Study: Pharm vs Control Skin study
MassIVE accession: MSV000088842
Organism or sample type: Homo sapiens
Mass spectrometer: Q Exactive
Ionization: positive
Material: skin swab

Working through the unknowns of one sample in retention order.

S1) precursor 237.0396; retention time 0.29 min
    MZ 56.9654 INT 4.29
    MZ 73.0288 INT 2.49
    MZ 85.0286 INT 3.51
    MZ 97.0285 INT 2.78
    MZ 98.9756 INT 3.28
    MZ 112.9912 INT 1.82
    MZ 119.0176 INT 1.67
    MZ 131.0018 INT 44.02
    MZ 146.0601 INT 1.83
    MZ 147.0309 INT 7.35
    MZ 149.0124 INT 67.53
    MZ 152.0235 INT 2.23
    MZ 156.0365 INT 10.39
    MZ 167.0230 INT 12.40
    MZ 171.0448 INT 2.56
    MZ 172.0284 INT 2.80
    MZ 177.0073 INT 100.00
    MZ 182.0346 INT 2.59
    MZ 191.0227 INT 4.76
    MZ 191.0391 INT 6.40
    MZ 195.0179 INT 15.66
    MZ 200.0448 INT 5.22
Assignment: Reads as metal adduct ion.

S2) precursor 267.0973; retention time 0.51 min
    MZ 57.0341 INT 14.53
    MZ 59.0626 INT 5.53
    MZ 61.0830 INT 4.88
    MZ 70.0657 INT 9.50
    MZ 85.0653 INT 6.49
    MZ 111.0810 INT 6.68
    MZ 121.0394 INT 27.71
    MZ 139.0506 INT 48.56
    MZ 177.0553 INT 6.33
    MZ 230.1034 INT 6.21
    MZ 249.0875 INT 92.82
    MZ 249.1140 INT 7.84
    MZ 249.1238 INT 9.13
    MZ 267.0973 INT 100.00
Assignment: Ion formula probably C12H15N2O5+.
Peak formulas, by exact mass: 267.0973 C12H15N2O5+ precursor; 249.0875 C12H13N2O4+ (loss of H2O); 177.0553 C10H9O3+ (loss of C2H6N2O2); 139.0506 C6H7N2O2+ (loss of C6H8O3); 121.0394 C6H5N2O+ (loss of C6H10O4); 111.0810 C7H11O+ (loss of C5H4N2O4); 85.0653 C5H9O+ (loss of C7H6N2O4); 70.0657 C4H8N+ (loss of C8H7NO5); 57.0341 C3H5O+

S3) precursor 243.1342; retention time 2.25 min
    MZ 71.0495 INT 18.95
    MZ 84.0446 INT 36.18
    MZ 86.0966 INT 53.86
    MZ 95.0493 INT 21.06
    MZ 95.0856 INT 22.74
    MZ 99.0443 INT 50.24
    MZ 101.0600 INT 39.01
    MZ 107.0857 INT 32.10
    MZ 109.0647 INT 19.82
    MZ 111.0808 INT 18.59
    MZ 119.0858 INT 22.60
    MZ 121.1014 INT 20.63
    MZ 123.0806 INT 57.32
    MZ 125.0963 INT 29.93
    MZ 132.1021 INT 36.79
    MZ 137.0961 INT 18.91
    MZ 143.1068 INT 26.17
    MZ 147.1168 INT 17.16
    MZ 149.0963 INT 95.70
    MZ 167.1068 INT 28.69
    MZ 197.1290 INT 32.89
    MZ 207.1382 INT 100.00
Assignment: Likely formula C11H18N2O4 ([M+H]+, ion C11H19N2O4+).
Peak formulas, by exact mass: 197.1290 C10H17N2O2+ (loss of CH2O2); 167.1068 C10H15O2+ (loss of CH4N2O2); 149.0963 C10H13O+ (loss of CH6N2O3); 143.1068 C8H15O2+ (loss of C3H4N2O2); 137.0961 C9H13O+ (loss of C2H6N2O3); 132.1021 C6H14NO2+ (loss of C5H5NO2); 125.0963 C8H13O+ (loss of C3H6N2O3); 121.1014 C9H13+ (loss of C2H6N2O4); 119.0858 C9H11+ (loss of C2H8N2O4); 111.0808 C7H11O+ (loss of C4H8N2O3); 109.0647 C7H9O+ (loss of C4H10N2O3); 107.0857 C8H11+ (loss of C3H8N2O4); 101.0600 C5H9O2+ (loss of C6H10N2O2); 99.0443 C5H7O2+ (loss of C6H12N2O2); 95.0856 C7H11+ (loss of C4H8N2O4); 95.0493 C6H7O+ (loss of C5H12N2O3); 86.0966 C5H12N+ (loss of C6H7NO4); 84.0446 C4H6NO+ (loss of C7H13NO3); 71.0495 C4H7O+ (loss of C7H12N2O3)

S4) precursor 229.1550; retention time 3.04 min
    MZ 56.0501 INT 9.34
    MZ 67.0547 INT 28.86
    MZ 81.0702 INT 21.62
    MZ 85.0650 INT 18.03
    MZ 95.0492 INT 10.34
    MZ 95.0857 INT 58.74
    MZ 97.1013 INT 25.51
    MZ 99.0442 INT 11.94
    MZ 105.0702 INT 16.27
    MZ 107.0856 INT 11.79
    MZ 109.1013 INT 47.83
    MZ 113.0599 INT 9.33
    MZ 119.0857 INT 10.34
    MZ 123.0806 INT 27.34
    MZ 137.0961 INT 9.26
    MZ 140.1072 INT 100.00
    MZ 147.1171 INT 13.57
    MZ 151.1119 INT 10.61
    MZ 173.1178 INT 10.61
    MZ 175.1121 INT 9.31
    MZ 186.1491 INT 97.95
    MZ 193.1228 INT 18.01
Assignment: Likely formula C11H20N2O3 ([M+H]+, ion C11H21N2O3+). A better scan would help confirm this.
Peak formulas, by exact mass: 186.1491 C10H20NO2+ (loss of HNCO); 173.1178 C9H17O3+ (loss of C2H4N2); 151.1119 C10H15O+ (loss of CH6N2O2); 140.1072 C8H14NO+ (loss of C3H7NO2); 137.0961 C9H13O+ (loss of C2H8N2O2); 119.0857 C9H11+ (loss of C2H10N2O3); 113.0599 C6H9O2+ (loss of C5H12N2O); 109.1013 C8H13+ (loss of C3H8N2O3); 107.0856 C8H11+ (loss of C3H10N2O3); 105.0702 C8H9+ (loss of C3H12N2O3); 99.0442 C5H7O2+ (loss of C6H14N2O); 97.1013 C7H13+ (loss of C4H8N2O3); 95.0857 C7H11+ (loss of C4H10N2O3); 95.0492 C6H7O+ (loss of C5H14N2O2); 85.0650 C5H9O+ (loss of C6H12N2O2); 81.0702 C6H9+ (loss of C5H12N2O3); 67.0547 C5H7+ (loss of C6H14N2O3); 56.0501 C3H6N+ (loss of C8H15NO3)

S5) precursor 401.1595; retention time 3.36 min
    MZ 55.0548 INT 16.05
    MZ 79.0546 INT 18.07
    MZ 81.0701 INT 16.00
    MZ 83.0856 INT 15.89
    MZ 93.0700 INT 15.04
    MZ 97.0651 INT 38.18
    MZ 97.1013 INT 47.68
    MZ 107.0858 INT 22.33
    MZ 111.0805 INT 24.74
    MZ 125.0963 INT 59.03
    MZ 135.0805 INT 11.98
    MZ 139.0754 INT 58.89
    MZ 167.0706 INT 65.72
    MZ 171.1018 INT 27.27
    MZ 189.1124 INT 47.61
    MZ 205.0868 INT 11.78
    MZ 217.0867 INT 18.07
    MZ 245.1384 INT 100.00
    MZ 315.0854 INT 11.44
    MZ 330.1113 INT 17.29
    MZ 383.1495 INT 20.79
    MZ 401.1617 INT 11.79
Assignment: The ion is C22H25O7+.
Peak formulas, by exact mass: 401.1617 C22H25O7+ precursor; 383.1495 C22H23O6+ (loss of H2O); 330.1113 C18H18O6+•; 217.0867 C13H13O3+ (loss of C9H12O4); 205.0868 C12H13O3+ (loss of C10H12O4); 189.1124 C9H17O4+; 171.1018 C9H15O3+; 167.0706 C9H11O3+; 139.0754 C8H11O2+; 135.0805 C9H11O+; 125.0963 C8H13O+; 111.0805 C7H11O+; 107.0858 C8H11+; 97.1013 C7H13+; 97.0651 C6H9O+; 93.0700 C7H9+; 83.0856 C6H11+; 81.0701 C6H9+; 79.0546 C6H7+; 55.0548 C4H7+

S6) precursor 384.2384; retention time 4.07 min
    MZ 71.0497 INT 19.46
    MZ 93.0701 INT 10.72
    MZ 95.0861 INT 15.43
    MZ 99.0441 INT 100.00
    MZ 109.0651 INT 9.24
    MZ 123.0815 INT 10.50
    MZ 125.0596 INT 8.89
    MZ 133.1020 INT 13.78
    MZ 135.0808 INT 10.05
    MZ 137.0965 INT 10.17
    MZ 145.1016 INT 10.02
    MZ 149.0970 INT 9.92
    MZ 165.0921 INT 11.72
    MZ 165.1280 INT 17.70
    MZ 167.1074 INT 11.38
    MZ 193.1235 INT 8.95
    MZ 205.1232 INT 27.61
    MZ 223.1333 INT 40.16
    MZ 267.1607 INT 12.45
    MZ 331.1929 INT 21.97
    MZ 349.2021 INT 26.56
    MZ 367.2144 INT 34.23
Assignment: Likely formula C20H30O6 ([M+NH4]+, ion C20H34NO6+). A better scan would help confirm this.
Peak formulas, by exact mass: 349.2021 C20H29O5+ (loss of H2O + NH3); 223.1333 C13H19O3+ (loss of C7H15NO3); 205.1232 C13H17O2+ (loss of C7H17NO4); 193.1235 C12H17O2+ (loss of C8H17NO4); 167.1074 C10H15O2+; 165.1280 C11H17O+; 165.0921 C10H13O2+; 149.0970 C10H13O+; 145.1016 C11H13+; 137.0965 C9H13O+; 135.0808 C9H11O+; 133.1020 C10H13+; 125.0596 C7H9O2+; 109.0651 C7H9O+; 99.0441 C5H7O2+; 95.0861 C7H11+; 93.0701 C7H9+; 71.0497 C4H7O+

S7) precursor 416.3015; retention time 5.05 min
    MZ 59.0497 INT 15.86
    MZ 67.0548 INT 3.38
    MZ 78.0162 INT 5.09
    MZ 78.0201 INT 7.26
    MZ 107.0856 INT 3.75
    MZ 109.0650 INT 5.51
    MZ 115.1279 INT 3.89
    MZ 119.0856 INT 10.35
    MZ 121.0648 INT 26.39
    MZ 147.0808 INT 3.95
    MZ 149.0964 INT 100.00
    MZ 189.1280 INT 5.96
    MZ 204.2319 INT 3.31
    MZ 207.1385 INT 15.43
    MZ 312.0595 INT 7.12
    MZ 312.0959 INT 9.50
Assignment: Ion formula probably C22H42NO6+.
Peak formulas, by exact mass: 207.1385 C13H19O2+; 189.1280 C13H17O+; 149.0964 C10H13O+; 121.0648 C8H9O+; 119.0856 C9H11+; 109.0650 C7H9O+; 59.0497 C3H7O+

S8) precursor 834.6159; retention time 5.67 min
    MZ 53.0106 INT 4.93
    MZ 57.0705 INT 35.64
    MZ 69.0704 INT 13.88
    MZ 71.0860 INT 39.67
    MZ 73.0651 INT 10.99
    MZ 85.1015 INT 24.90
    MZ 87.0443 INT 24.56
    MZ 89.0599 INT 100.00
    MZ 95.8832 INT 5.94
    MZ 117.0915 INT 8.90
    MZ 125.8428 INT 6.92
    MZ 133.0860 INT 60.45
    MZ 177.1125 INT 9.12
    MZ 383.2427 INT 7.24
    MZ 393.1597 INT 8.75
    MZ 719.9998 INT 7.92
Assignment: Likely formula C41H84O15 ([M+NH4]+, ion C41H88NO15+). Class: Organooxygen compounds.
Peak formulas, by exact mass: 393.1597 C13H29O13+; 383.2427 C21H35O6+; 177.1125 C8H17O4+; 133.0860 C6H13O3+; 117.0915 C6H13O2+; 89.0599 C4H9O2+; 87.0443 C4H7O2+; 85.1015 C6H13+; 73.0651 C4H9O+; 71.0860 C5H11+; 69.0704 C5H9+; 57.0705 C4H9+
Structure candidates for C41H84O15 [M+NH4]+, most likely first: CCCCCCCCCCCCCOCCOCCOCCOCCOCCOCCOCCOCCOCCOCCOCCOCCOCCOCCO: 28%; CC(C)CCCCCCCCCCOCCOCCOCCOCCOCCOCCOCCOCCOCCOCCOCCOCCOCCOCCO: 6%; something else: 66%

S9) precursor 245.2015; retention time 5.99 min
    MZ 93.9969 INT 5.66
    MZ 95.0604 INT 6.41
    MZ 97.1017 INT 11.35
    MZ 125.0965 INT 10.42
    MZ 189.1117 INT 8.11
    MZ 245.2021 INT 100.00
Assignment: Likely formula C16H24N2 ([M+H]+, ion C16H25N2+).

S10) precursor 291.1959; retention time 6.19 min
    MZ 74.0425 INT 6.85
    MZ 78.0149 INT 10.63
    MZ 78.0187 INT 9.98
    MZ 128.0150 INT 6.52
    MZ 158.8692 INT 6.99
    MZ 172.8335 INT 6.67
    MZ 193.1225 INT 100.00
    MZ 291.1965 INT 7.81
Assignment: Ion formula probably C18H27O3+.
Peak formulas, by exact mass: 291.1965 C18H27O3+ precursor; 193.1225 C12H17O2+ (loss of C6H10O)

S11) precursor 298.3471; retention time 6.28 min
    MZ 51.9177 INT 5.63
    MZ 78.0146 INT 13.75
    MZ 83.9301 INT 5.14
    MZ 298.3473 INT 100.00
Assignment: Ion formula probably C20H44N+.
